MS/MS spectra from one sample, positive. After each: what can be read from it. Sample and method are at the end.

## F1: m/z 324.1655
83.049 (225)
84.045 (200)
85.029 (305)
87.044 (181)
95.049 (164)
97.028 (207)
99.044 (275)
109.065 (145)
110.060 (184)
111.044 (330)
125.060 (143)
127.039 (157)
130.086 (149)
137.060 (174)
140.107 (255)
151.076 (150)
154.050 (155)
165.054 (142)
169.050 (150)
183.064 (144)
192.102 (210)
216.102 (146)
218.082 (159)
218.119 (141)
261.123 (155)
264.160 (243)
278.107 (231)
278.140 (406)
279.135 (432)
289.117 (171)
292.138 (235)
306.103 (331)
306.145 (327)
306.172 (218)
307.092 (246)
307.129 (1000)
Likely formula C13H25NO8 ([M+H]+, ion C13H26NO8+). This scan alone may not settle the call. Elutes at 1.4 min.
Peaks: 83.049 = C5H7O+; 84.045 = C4H6NO+; 85.029 = C4H5O2+; 87.044 = C4H7O2+; 95.049 = C6H7O+; 97.028 = C5H5O2+; 99.044 = C5H7O2+; 109.065 = C7H9O+; 110.060 = C6H8NO+; 111.044 = C6H7O2+; 125.060 = C7H9O2+ (C6H17NO6 lost); 127.039 = C6H7O3+ (C7H19NO5 lost); 130.086 = C6H12NO2+ (C7H14O6 lost); 137.060 = C8H9O2+ (C5H17NO6 lost); 140.107 = C8H14NO+ (C5H12O7 lost); 151.076 = C9H11O2+ (C4H15NO6 lost); 154.050 = C7H8NO3+ (C6H18O5 lost); 165.054 = C9H9O3+ (C4H17NO5 lost); 169.050 = C8H9O4+ (C5H17NO4 lost); 192.102 = C11H14NO2+ (C2H12O6 lost)

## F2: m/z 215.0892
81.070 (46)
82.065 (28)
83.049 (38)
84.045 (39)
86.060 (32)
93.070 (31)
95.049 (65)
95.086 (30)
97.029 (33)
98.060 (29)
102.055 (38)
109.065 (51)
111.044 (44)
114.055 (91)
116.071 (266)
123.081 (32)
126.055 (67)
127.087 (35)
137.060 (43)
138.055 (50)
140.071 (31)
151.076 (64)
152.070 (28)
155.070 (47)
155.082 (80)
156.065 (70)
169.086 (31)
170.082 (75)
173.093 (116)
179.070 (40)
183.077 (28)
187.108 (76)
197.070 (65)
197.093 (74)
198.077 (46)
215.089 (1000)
Ion formula probably C8H16NaO5+. This scan alone may not settle the call. Elutes at 1.1 min.

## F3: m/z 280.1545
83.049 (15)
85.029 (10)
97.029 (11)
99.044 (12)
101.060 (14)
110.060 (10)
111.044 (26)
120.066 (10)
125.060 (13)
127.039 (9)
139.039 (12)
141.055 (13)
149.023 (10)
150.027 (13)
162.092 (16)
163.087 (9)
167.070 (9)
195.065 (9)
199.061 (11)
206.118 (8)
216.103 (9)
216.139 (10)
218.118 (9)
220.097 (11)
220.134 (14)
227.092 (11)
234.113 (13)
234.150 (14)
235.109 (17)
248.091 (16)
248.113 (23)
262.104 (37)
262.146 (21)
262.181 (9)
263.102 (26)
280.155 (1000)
Ion formula probably C15H22NO4+. Elutes at 1.3 min.
Peaks: 83.049 = C5H7O+ (C10H15NO3 lost); 85.029 = C4H5O2+ (C11H17NO2 lost); 97.029 = C5H5O2+ (C10H17NO2 lost); 99.044 = C5H7O2+ (C10H15NO2 lost); 101.060 = C5H9O2+ (C10H13NO2 lost); 110.060 = C6H8NO+ (C9H14O3 lost); 111.044 = C6H7O2+ (C9H15NO2 lost); 120.066 = C4H10NO3+ (C11H12O lost); 125.060 = C7H9O2+ (C8H13NO2 lost); 127.039 = C6H7O3+ (C9H15NO lost); 139.039 = C7H7O3+ (C8H15NO lost); 141.055 = C7H9O3+ (C8H13NO lost); 149.023 = C8H5O3+ (C7H17NO lost); 162.092 = C10H12NO+ (C5H10O3 lost); 167.070 = C9H11O3+ (C6H11NO lost); 195.065 = C10H11O4+ (C5H11N lost); 206.118 = C12H16NO2+ (C3H6O2 lost); 216.103 = C13H14NO2+ (C2H8O2 lost); 216.139 = C14H18NO+ (CH2O2 + H2O lost); 218.118 = C13H16NO2+ (C2H6O2 lost); 220.097 = C12H14NO3+ (C3H8O lost); 220.134 = C13H18NO2+ (C2H4O2 lost); 234.113 = C13H16NO3+ (C2H6O lost); 234.150 = C14H20NO2+ (CH2O2 lost); 280.155 = precursor

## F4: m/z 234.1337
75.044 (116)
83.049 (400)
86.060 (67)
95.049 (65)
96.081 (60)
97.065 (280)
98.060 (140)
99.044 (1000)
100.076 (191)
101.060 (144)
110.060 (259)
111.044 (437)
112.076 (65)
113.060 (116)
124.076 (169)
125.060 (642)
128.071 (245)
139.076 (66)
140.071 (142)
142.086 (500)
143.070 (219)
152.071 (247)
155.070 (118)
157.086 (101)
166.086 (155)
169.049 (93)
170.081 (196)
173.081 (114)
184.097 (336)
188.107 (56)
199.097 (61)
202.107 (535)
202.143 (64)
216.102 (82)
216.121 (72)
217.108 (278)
[M+H]+ of C10H19NO5; a weak lead is N-(4-hydroxy-2,5-dimethoxy-6-methyloxan-3-yl)acetamide, COC1OC(C)C(OC)C(O)C1NC(C)=O or something close to it. Elutes at 1.4 min.
Peaks: 75.044 = C3H7O2+ (C7H13NO3 lost); 83.049 = C5H7O+ (C5H13NO4 lost); 86.060 = C4H8NO+ (C6H12O4 lost); 95.049 = C6H7O+ (C4H13NO4 lost); 96.081 = C6H10N+ (C4H10O5 lost); 97.065 = C6H9O+ (C4H11NO4 lost); 98.060 = C5H8NO+ (C5H12O4 lost); 99.044 = C5H7O2+ (C5H13NO3 lost); 100.076 = C5H10NO+ (C5H10O4 lost); 101.060 = C5H9O2+ (C5H11NO3 lost); 110.060 = C6H8NO+ (C4H12O4 lost); 111.044 = C6H7O2+ (C4H13NO3 lost); 112.076 = C6H10NO+ (C4H10O4 lost); 113.060 = C6H9O2+ (C4H11NO3 lost); 124.076 = C7H10NO+ (C3H10O4 lost); 125.060 = C7H9O2+ (C3H11NO3 lost); 128.071 = C6H10NO2+ (C4H10O3 lost); 139.076 = C8H11O2+ (C2H9NO3 lost); 140.071 = C7H10NO2+ (C3H10O3 lost); 142.086 = C7H12NO2+ (C3H8O3 lost); 143.070 = C7H11O3+ (C3H9NO2 lost); 152.071 = C8H10NO2+ (C2H10O3 lost); 155.070 = C8H11O3+ (C2H9NO2 lost); 157.086 = C8H13O3+ (C2H7NO2 lost); 166.086 = C9H12NO2+ (CH8O3 lost); 170.081 = C8H12NO3+ (C2H8O2 lost); 173.081 = C8H13O4+ (C2H7NO lost); 184.097 = C9H14NO3+ (CH6O2 lost); 199.097 = C10H15O4+ (H2O + NH3 lost); 202.107 = C9H16NO4+ (CH4O lost); 217.108 = C10H17O5+ (NH3 lost)

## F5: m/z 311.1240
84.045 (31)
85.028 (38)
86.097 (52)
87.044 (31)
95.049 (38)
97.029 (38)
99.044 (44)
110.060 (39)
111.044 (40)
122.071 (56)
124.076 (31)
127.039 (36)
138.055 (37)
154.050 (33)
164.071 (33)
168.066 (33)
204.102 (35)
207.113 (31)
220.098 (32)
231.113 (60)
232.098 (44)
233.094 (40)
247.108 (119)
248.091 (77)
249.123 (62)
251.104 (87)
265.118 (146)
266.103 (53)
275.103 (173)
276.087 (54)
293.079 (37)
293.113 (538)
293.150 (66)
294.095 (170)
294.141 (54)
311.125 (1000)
Likely formula C14H18N2O6 ([M+H]+, ion C14H19N2O6+). Elutes at 1.1 min.
Peaks: 84.045 = C4H6NO+; 85.028 = C4H5O2+; 86.097 = C5H12N+; 87.044 = C4H7O2+; 95.049 = C6H7O+; 97.029 = C5H5O2+; 99.044 = C5H7O2+; 110.060 = C6H8NO+; 111.044 = C6H7O2+; 124.076 = C7H10NO+ (C7H9NO5 lost); 127.039 = C6H7O3+ (C8H12N2O3 lost); 138.055 = C7H8NO2+ (C7H11NO4 lost); 154.050 = C7H8NO3+ (C7H11NO3 lost); 164.071 = C9H10NO2+ (C5H9NO4 lost); 168.066 = C8H10NO3+ (C6H9NO3 lost); 204.102 = C12H14NO2+ (C2H5NO4 lost); 207.113 = C11H15N2O2+ (C3H4O4 lost); 220.098 = C12H14NO3+ (C2H5NO3 lost); 231.113 = C13H15N2O2+ (CH4O4 lost); 232.098 = C13H14NO3+ (CH5NO3 lost); 247.108 = C13H15N2O3+ (CH2O2 + H2O lost); 249.123 = C13H17N2O3+ (CH2O3 lost); 265.118 = C13H17N2O4+ (CH2O2 lost); 266.103 = C13H16NO5+ (CH3NO lost); 275.103 = C14H15N2O4+ (2 H2O lost); 276.087 = C14H14NO5+ (H2O + NH3 lost); 293.113 = C14H17N2O5+ (H2O lost); 311.125 = precursor

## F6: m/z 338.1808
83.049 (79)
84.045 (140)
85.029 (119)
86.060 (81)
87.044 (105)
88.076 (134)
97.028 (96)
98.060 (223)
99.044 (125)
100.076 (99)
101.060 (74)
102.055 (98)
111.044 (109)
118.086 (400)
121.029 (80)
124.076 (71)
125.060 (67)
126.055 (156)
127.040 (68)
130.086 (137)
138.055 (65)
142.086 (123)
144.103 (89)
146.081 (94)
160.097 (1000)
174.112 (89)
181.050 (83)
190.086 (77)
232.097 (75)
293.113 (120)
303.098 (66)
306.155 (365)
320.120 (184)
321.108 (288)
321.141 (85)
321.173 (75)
Likely formula C14H27NO8 ([M+H]+, ion C14H28NO8+). Elutes at 1.3 min.
Peaks: 83.049 = C5H7O+; 84.045 = C4H6NO+; 85.029 = C4H5O2+; 86.060 = C4H8NO+; 87.044 = C4H7O2+; 88.076 = C4H10NO+; 97.028 = C5H5O2+; 98.060 = C5H8NO+; 99.044 = C5H7O2+; 100.076 = C5H10NO+; 101.060 = C5H9O2+; 102.055 = C4H8NO2+; 111.044 = C6H7O2+; 118.086 = C5H12NO2+; 121.029 = C7H5O2+; 124.076 = C7H10NO+; 125.060 = C7H9O2+; 126.055 = C6H8NO2+; 127.040 = C6H7O3+; 130.086 = C6H12NO2+; 138.055 = C7H8NO2+; 142.086 = C7H12NO2+ (C7H16O6 lost); 144.103 = C7H14NO2+ (C7H14O6 lost); 146.081 = C6H12NO3+ (C8H16O5 lost); 160.097 = C7H14NO3+ (C7H14O5 lost); 174.112 = C8H16NO3+ (C6H12O5 lost); 181.050 = C9H9O4+ (C5H19NO4 lost); 190.086 = C11H12NO2+ (C3H16O6 lost); 306.155 = C13H24NO7+ (CH4O lost)

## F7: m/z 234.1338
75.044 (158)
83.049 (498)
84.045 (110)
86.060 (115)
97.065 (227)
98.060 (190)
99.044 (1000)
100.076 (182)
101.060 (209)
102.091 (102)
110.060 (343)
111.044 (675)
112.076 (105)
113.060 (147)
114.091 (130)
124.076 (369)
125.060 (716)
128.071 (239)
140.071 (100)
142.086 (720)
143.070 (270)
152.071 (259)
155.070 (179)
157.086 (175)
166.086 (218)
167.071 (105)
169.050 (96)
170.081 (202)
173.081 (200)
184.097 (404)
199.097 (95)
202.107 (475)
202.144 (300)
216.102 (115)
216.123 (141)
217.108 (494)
[M+H]+ of C10H19NO5; a weak lead is N-(4-hydroxy-2,5-dimethoxy-6-methyloxan-3-yl)acetamide, COC1OC(C)C(OC)C(O)C1NC(C)=O or something close to it. Elutes at 1.3 min.
Peaks: 75.044 = C3H7O2+ (C7H13NO3 lost); 83.049 = C5H7O+ (C5H13NO4 lost); 84.045 = C4H6NO+ (C6H14O4 lost); 86.060 = C4H8NO+ (C6H12O4 lost); 97.065 = C6H9O+ (C4H11NO4 lost); 98.060 = C5H8NO+ (C5H12O4 lost); 99.044 = C5H7O2+ (C5H13NO3 lost); 100.076 = C5H10NO+ (C5H10O4 lost); 101.060 = C5H9O2+ (C5H11NO3 lost); 102.091 = C5H12NO+ (C5H8O4 lost); 110.060 = C6H8NO+ (C4H12O4 lost); 111.044 = C6H7O2+ (C4H13NO3 lost); 112.076 = C6H10NO+ (C4H10O4 lost); 113.060 = C6H9O2+ (C4H11NO3 lost); 114.091 = C6H12NO+ (C4H8O4 lost); 124.076 = C7H10NO+ (C3H10O4 lost); 125.060 = C7H9O2+ (C3H11NO3 lost); 128.071 = C6H10NO2+ (C4H10O3 lost); 140.071 = C7H10NO2+ (C3H10O3 lost); 142.086 = C7H12NO2+ (C3H8O3 lost); 143.070 = C7H11O3+ (C3H9NO2 lost); 152.071 = C8H10NO2+ (C2H10O3 lost); 155.070 = C8H11O3+ (C2H9NO2 lost); 157.086 = C8H13O3+ (C2H7NO2 lost); 166.086 = C9H12NO2+ (CH8O3 lost); 167.071 = C9H11O3+ (CH9NO2 lost); 170.081 = C8H12NO3+ (C2H8O2 lost); 173.081 = C8H13O4+ (C2H7NO lost); 184.097 = C9H14NO3+ (CH6O2 lost); 199.097 = C10H15O4+ (H2O + NH3 lost); 202.107 = C9H16NO4+ (CH4O lost); 216.123 = C10H18NO4+ (H2O lost); 217.108 = C10H17O5+ (NH3 lost)

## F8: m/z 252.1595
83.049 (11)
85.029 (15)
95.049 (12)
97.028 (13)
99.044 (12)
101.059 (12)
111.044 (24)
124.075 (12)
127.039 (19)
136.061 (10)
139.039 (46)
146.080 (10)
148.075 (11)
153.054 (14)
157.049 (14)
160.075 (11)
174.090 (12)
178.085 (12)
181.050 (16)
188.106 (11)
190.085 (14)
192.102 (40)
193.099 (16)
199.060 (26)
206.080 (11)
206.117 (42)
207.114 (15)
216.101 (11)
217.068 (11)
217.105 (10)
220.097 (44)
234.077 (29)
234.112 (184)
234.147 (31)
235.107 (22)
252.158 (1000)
Precursor loses C2H6O to 206.117. By mass alone: 139.039 C7H7O3+, 127.039 C6H7O3+, 111.044 C6H7O2+, 97.028 C5H5O2+, 85.029 C4H5O2+, 83.049 C5H7O+. Elutes at 1.3 min.

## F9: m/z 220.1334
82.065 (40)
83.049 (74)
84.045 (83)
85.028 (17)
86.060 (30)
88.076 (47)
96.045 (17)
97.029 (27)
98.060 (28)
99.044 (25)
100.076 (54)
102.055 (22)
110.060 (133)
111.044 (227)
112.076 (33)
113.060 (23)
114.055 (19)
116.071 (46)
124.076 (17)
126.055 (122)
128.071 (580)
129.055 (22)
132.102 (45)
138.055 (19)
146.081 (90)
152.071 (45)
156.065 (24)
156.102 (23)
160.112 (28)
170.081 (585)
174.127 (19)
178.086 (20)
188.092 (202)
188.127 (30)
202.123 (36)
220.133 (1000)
Likely formula C13H17NO2 ([M+H]+, ion C13H18NO2+). Elutes at 1.4 min.
Peaks: 82.065 = C5H8N+ (C8H10O2 lost); 83.049 = C5H7O+ (C8H11NO lost); 84.045 = C4H6NO+ (C9H12O lost); 86.060 = C4H8NO+ (C9H10O lost); 88.076 = C4H10NO+ (C9H8O lost); 97.029 = C5H5O2+ (C8H13N lost); 98.060 = C5H8NO+ (C8H10O lost); 99.044 = C5H7O2+ (C8H11N lost); 100.076 = C5H10NO+ (C8H8O lost); 110.060 = C6H8NO+ (C7H10O lost); 111.044 = C6H7O2+ (C7H11N lost); 112.076 = C6H10NO+ (C7H8O lost); 116.071 = C5H10NO2+ (C8H8 lost); 126.055 = C6H8NO2+ (C7H10 lost); 128.071 = C6H10NO2+ (C7H8 lost); 132.102 = C6H14NO2+ (C7H4 lost); 152.071 = C8H10NO2+ (C5H8 lost); 160.112 = C11H14N+ (C2H4O2 lost); 202.123 = C13H16NO+ (H2O lost); 220.133 = precursor

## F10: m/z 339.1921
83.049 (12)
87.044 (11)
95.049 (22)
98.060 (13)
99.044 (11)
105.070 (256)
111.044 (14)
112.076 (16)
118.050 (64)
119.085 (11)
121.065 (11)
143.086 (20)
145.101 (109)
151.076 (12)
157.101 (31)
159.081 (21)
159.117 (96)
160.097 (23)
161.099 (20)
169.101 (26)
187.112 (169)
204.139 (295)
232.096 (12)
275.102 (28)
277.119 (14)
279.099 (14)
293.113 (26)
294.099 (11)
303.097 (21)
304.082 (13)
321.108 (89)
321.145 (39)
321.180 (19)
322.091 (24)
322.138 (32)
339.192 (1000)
Tentative formulas, best first: C17H27N2O5+ (69% of fragment height). The first would be C17H26N2O5 as [M+H]+. Assuming C17H27N2O5+: assigned ions: 277.119 C14H17N2O4+, 204.139 C13H18NO+, 187.112 C13H15O+, 169.101 C13H13+, 160.097 C7H14NO3+, 159.117 C12H15+, 159.081 C11H11O+, 157.101 C12H13+, 143.086 C11H11+, 118.050 C4H8NO3+, 112.076 C6H10NO+, 111.044 C6H7O2+, 105.070 C8H9+, 98.060 C5H8NO+, 95.049 C6H7O+, 83.049 C5H7O+. Elutes at 1.1 min.

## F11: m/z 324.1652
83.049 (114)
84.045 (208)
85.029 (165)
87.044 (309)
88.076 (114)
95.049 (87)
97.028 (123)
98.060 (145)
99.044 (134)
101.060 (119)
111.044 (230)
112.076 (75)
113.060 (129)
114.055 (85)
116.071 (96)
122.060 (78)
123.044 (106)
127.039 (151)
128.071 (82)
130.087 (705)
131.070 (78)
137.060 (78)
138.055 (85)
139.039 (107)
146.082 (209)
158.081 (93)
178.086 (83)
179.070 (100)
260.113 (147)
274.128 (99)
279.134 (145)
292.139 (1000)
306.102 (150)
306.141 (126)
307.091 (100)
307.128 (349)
Ion formula probably C13H26NO8+. Elutes at 1.2 min.
Peaks: 83.049 = C5H7O+; 84.045 = C4H6NO+; 85.029 = C4H5O2+; 87.044 = C4H7O2+; 88.076 = C4H10NO+; 95.049 = C6H7O+; 97.028 = C5H5O2+; 98.060 = C5H8NO+; 99.044 = C5H7O2+; 101.060 = C5H9O2+; 111.044 = C6H7O2+; 112.076 = C6H10NO+; 113.060 = C6H9O2+; 114.055 = C5H8NO2+; 116.071 = C5H10NO2+; 122.060 = C7H8NO+; 123.044 = C7H7O2+; 127.039 = C6H7O3+ (C7H19NO5 lost); 128.071 = C6H10NO2+ (C7H16O6 lost); 130.087 = C6H12NO2+ (C7H14O6 lost); 131.070 = C6H11O3+ (C7H15NO5 lost); 137.060 = C8H9O2+ (C5H17NO6 lost); 138.055 = C7H8NO2+ (C6H18O6 lost); 139.039 = C7H7O3+ (C6H19NO5 lost); 146.082 = C6H12NO3+ (C7H14O5 lost); 158.081 = C7H12NO3+ (C6H14O5 lost); 178.086 = C10H12NO2+ (C3H14O6 lost); 179.070 = C10H11O3+ (C3H15NO5 lost); 260.113 = C11H18NO6+ (C2H8O2 lost); 274.128 = C12H20NO6+ (CH6O2 lost); 292.139 = C12H22NO7+ (CH4O lost)

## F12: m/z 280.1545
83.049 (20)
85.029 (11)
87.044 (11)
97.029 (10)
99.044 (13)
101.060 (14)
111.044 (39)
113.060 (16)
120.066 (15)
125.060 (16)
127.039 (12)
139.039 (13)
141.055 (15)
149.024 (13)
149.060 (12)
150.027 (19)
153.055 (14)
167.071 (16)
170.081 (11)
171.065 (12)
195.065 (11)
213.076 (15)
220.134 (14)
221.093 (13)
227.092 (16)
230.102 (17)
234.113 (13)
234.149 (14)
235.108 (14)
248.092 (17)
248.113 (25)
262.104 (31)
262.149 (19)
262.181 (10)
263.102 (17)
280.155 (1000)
Ion formula probably C15H22NO4+. Elutes at 1.2 min.
Peaks: 83.049 = C5H7O+ (C10H15NO3 lost); 85.029 = C4H5O2+ (C11H17NO2 lost); 87.044 = C4H7O2+ (C11H15NO2 lost); 97.029 = C5H5O2+ (C10H17NO2 lost); 99.044 = C5H7O2+ (C10H15NO2 lost); 101.060 = C5H9O2+ (C10H13NO2 lost); 111.044 = C6H7O2+ (C9H15NO2 lost); 113.060 = C6H9O2+ (C9H13NO2 lost); 120.066 = C4H10NO3+ (C11H12O lost); 125.060 = C7H9O2+ (C8H13NO2 lost); 127.039 = C6H7O3+ (C9H15NO lost); 139.039 = C7H7O3+ (C8H15NO lost); 141.055 = C7H9O3+ (C8H13NO lost); 149.024 = C8H5O3+ (C7H17NO lost); 149.060 = C9H9O2+ (C6H13NO2 lost); 153.055 = C8H9O3+ (C7H13NO lost); 167.071 = C9H11O3+ (C6H11NO lost); 170.081 = C8H12NO3+ (C7H10O lost); 171.065 = C8H11O4+ (C7H11N lost); 195.065 = C10H11O4+ (C5H11N lost); 220.134 = C13H18NO2+ (C2H4O2 lost); 234.113 = C13H16NO3+ (C2H6O lost); 234.149 = C14H20NO2+ (CH2O2 lost); 280.155 = precursor

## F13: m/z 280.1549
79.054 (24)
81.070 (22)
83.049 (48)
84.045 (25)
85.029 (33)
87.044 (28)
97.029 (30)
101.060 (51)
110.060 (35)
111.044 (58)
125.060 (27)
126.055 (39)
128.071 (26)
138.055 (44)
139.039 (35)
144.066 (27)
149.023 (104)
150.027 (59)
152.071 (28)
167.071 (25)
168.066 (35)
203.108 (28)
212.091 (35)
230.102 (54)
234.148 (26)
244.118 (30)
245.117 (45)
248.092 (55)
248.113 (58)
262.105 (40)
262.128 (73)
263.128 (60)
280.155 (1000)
Ion formula probably C15H22NO4+. Elutes at 0.9 min.
Peaks: 79.054 = C6H7+; 81.070 = C6H9+ (C9H13NO4 lost); 83.049 = C5H7O+ (C10H15NO3 lost); 84.045 = C4H6NO+ (C11H16O3 lost); 85.029 = C4H5O2+ (C11H17NO2 lost); 87.044 = C4H7O2+ (C11H15NO2 lost); 97.029 = C5H5O2+ (C10H17NO2 lost); 101.060 = C5H9O2+ (C10H13NO2 lost); 110.060 = C6H8NO+ (C9H14O3 lost); 111.044 = C6H7O2+ (C9H15NO2 lost); 125.060 = C7H9O2+ (C8H13NO2 lost); 126.055 = C6H8NO2+ (C9H14O2 lost); 128.071 = C6H10NO2+ (C9H12O2 lost); 138.055 = C7H8NO2+ (C8H14O2 lost); 139.039 = C7H7O3+ (C8H15NO lost); 144.066 = C6H10NO3+ (C9H12O lost); 149.023 = C8H5O3+ (C7H17NO lost); 152.071 = C8H10NO2+ (C7H12O2 lost); 167.071 = C9H11O3+ (C6H11NO lost); 168.066 = C8H10NO3+ (C7H12O lost); 203.108 = C13H15O2+ (C2H7NO2 lost); 212.091 = C10H14NO4+ (C5H8 lost); 234.148 = C14H20NO2+ (CH2O2 lost); 245.117 = C15H17O3+ (H2O + NH3 lost); 263.128 = C15H19O4+ (NH3 lost); 280.155 = precursor

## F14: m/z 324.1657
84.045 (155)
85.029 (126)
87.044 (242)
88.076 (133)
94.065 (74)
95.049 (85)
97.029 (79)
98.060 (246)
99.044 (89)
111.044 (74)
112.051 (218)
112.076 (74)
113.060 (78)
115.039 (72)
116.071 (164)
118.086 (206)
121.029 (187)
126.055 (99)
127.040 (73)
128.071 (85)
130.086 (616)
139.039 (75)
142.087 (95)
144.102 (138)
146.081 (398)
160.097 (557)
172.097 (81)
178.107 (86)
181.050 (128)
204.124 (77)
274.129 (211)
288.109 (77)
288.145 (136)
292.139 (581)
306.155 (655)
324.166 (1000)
The ion is C13H26NO8+. This scan alone may not settle the call. Elutes at 0.9 min.
Peaks: 84.045 = C4H6NO+; 85.029 = C4H5O2+; 87.044 = C4H7O2+; 88.076 = C4H10NO+; 94.065 = C6H8N+; 95.049 = C6H7O+; 97.029 = C5H5O2+; 98.060 = C5H8NO+; 99.044 = C5H7O2+; 111.044 = C6H7O2+; 112.076 = C6H10NO+; 113.060 = C6H9O2+; 115.039 = C5H7O3+; 116.071 = C5H10NO2+; 118.086 = C5H12NO2+; 121.029 = C7H5O2+; 126.055 = C6H8NO2+ (C7H18O6 lost); 127.040 = C6H7O3+ (C7H19NO5 lost); 128.071 = C6H10NO2+ (C7H16O6 lost); 130.086 = C6H12NO2+ (C7H14O6 lost); 139.039 = C7H7O3+ (C6H19NO5 lost); 142.087 = C7H12NO2+ (C6H14O6 lost); 144.102 = C7H14NO2+ (C6H12O6 lost); 146.081 = C6H12NO3+ (C7H14O5 lost); 160.097 = C7H14NO3+ (C6H12O5 lost); 172.097 = C8H14NO3+ (C5H12O5 lost); 178.107 = C7H16NO4+ (C6H10O4 lost); 204.124 = C9H18NO4+ (C4H8O4 lost); 274.129 = C12H20NO6+ (CH6O2 lost); 288.145 = C13H22NO6+ (2 H2O lost); 292.139 = C12H22NO7+ (CH4O lost); 306.155 = C13H24NO7+ (H2O lost); 324.166 = precursor

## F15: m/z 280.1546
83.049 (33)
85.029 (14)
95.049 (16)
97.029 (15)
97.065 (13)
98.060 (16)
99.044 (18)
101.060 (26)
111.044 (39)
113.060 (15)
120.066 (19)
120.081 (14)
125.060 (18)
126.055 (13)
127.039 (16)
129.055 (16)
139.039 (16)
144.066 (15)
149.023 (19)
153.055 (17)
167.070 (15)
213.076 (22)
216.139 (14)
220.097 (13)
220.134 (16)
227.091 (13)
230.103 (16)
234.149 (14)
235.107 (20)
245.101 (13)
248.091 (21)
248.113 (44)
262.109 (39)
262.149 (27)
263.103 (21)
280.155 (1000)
Ion formula probably C15H22NO4+. Elutes at 1.1 min.
Peaks: 83.049 = C5H7O+ (C10H15NO3 lost); 85.029 = C4H5O2+ (C11H17NO2 lost); 95.049 = C6H7O+ (C9H15NO3 lost); 97.029 = C5H5O2+ (C10H17NO2 lost); 97.065 = C6H9O+ (C9H13NO3 lost); 98.060 = C5H8NO+ (C10H14O3 lost); 99.044 = C5H7O2+ (C10H15NO2 lost); 101.060 = C5H9O2+ (C10H13NO2 lost); 111.044 = C6H7O2+ (C9H15NO2 lost); 113.060 = C6H9O2+ (C9H13NO2 lost); 120.066 = C4H10NO3+ (C11H12O lost); 120.081 = C8H10N+ (C7H12O4 lost); 125.060 = C7H9O2+ (C8H13NO2 lost); 126.055 = C6H8NO2+ (C9H14O2 lost); 127.039 = C6H7O3+ (C9H15NO lost); 129.055 = C6H9O3+ (C9H13NO lost); 139.039 = C7H7O3+ (C8H15NO lost); 144.066 = C6H10NO3+ (C9H12O lost); 149.023 = C8H5O3+ (C7H17NO lost); 153.055 = C8H9O3+ (C7H13NO lost); 167.070 = C9H11O3+ (C6H11NO lost); 216.139 = C14H18NO+ (CH2O2 + H2O lost); 220.097 = C12H14NO3+ (C3H8O lost); 220.134 = C13H18NO2+ (C2H4O2 lost); 234.149 = C14H20NO2+ (CH2O2 lost); 280.155 = precursor

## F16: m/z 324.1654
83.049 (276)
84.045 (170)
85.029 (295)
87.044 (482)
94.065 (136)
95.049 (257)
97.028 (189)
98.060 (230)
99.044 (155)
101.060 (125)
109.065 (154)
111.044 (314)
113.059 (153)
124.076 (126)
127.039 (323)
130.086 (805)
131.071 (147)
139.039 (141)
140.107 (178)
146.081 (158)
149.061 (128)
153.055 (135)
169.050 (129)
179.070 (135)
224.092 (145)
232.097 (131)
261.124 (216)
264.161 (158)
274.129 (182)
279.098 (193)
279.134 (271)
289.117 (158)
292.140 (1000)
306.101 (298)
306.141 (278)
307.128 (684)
Ion formula probably C13H26NO8+. Elutes at 1.3 min.
Peaks: 83.049 = C5H7O+; 84.045 = C4H6NO+; 85.029 = C4H5O2+; 87.044 = C4H7O2+; 94.065 = C6H8N+; 95.049 = C6H7O+; 97.028 = C5H5O2+; 98.060 = C5H8NO+; 99.044 = C5H7O2+; 101.060 = C5H9O2+; 109.065 = C7H9O+; 111.044 = C6H7O2+; 113.059 = C6H9O2+; 124.076 = C7H10NO+; 127.039 = C6H7O3+ (C7H19NO5 lost); 130.086 = C6H12NO2+ (C7H14O6 lost); 131.071 = C6H11O3+ (C7H15NO5 lost); 139.039 = C7H7O3+ (C6H19NO5 lost); 140.107 = C8H14NO+ (C5H12O7 lost); 146.081 = C6H12NO3+ (C7H14O5 lost); 149.061 = C9H9O2+ (C4H17NO6 lost); 153.055 = C8H9O3+ (C5H17NO5 lost); 169.050 = C8H9O4+ (C5H17NO4 lost); 179.070 = C10H11O3+ (C3H15NO5 lost); 224.092 = C11H14NO4+ (C2H12O4 lost); 274.129 = C12H20NO6+ (CH6O2 lost); 292.140 = C12H22NO7+ (CH4O lost)

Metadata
Source given for the study: Ocean Environmental Samples
Acquired on: Q Exactive
Method: Q Exactive
Study: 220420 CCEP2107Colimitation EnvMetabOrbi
